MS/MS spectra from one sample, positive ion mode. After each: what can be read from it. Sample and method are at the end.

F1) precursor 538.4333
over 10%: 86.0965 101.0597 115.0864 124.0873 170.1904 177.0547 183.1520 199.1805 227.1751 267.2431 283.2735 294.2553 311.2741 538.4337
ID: Fragments with one fitting formula: 170.1904 C11H24N+, 115.0864 C5H11N2O+, 86.0965 C5H12N+. Commonly read as 86.0965 (leucine or isoleucine immonium), though other structures fit. Formula: undetermined. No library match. RT = 4.8 min

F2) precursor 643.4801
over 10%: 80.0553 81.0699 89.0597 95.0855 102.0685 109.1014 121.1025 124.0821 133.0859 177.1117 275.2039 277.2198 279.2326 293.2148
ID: Fragments with one fitting formula: 109.1014 C8H13+, 95.0855 C7H11+, 89.0597 C4H9O2+, 81.0699 C6H9+. Commonly read as 89.0597 (polyethylene glycol unit), though other structures fit. Formula: undetermined. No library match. RT = 4.9 min

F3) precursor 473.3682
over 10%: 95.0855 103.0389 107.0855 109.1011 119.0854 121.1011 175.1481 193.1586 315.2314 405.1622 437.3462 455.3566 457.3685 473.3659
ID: Neutral losses: H2O to 455.3566, 2 H2O to 437.3462. Fragments with one fitting formula: 121.1011 C9H13+, 119.0854 C9H11+, 109.1011 C8H13+, 107.0855 C8H11+, 103.0389 C4H7O3+, 95.0855 C7H11+. Formula: undetermined. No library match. RT = 4.9 min

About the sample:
Organism or sample type: Zea mays with Bacillus subtilis
MS platform: Q-Exactive
Preparation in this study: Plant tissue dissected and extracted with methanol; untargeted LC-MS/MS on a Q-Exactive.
Material: corn plant tissue
Treatment: Bacillus subtilis inoculation
Extract: methanol
Title: Corn-Bacillus Interaction V
